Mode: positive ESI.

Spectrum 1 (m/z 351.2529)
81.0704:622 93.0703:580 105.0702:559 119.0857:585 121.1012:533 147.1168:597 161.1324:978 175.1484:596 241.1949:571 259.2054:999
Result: Likely the lipid MG 18:4 (C21H34O4, [M+H]+). Elutes at 11.0 min.
Peak assignments: 81.0704 = C6H9+; 93.0703 = C7H9+; 105.0702 = C8H9+; 119.0857 = C9H11+; 121.1012 = C9H13+; 147.1168 = C11H15+; 161.1324 = C12H17+; 175.1484 = C13H19+; 241.1949 = C18H25+; 259.2054 = C18H27O+ (loss of C3H8O3)

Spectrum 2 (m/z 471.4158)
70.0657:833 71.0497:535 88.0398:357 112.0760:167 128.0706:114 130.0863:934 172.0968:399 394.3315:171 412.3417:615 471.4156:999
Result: Small ions: 172.0968 C8H14NO3+, 130.0863 C6H12NO2+, 128.0706 C6H10NO2+, 112.0760 C6H10NO+, 88.0398 C3H6NO2+, 71.0497 C4H7O+, 70.0657 C4H8N+. Commonly read as 70.0657 (proline immonium), though other structures fit. Elutes at 11.1 min.

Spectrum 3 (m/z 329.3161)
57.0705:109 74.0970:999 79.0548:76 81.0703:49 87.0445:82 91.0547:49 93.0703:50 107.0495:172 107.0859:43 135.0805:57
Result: Candidate ion formulas, none certain: C19H41N2O2+ (83% of fragment height). Top candidate: [M+H]+ of C19H40N2O2. If C19H41N2O2+: assigned ions: 135.0805 C9H11O+, 107.0859 C8H11+, 107.0495 C7H7O+, 93.0703 C7H9+, 91.0547 C7H7+, 87.0445 C4H7O2+, 81.0703 C6H9+, 79.0548 C6H7+, 74.0970 C4H12N+, 57.0705 C4H9+. Elutes at 11.1 min.

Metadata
Organism: Rivularia sp.
Mass spectrometer: Q Exactive HF
Run details: material: cyanobacterial biofilm crude extract
Project: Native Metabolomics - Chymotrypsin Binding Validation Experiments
